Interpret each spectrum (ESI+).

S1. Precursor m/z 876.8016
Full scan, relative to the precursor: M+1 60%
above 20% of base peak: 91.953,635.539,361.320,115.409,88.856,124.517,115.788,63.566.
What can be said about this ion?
Tentative composition C55H106NO6+. This scan alone may not settle the call. Much of the strong signal is not assigned to this ion. Retention time: 1574 s. Collision energy 27.5.

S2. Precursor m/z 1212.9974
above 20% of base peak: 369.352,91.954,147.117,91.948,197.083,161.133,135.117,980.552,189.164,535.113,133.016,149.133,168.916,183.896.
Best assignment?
Fragments with one fitting formula: 161.133 C12H17+, 149.133 C11H17+, 135.117 C10H15+. Retention time: 1348 s. Collision energy 27.5.

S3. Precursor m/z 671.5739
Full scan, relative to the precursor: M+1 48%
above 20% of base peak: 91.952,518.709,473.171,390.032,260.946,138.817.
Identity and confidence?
Reads as inorganic or metal-containing ion. Estimated probability 0.65. Retention time: 1575 s. Collision energy 27.5.

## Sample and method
Sample origin: Mus musculus
MS platform: Thermo Q Exactive Orbitrap
This injection: medium: linoleic acid-enriched diet; material: blood plasma; treatment: dimethyl fumarate; chromatography: Reversed phase; Thermo Acclaim C30 (150 x 2.1mm,3um); diet: LA; sample source: Plasma
Dataset: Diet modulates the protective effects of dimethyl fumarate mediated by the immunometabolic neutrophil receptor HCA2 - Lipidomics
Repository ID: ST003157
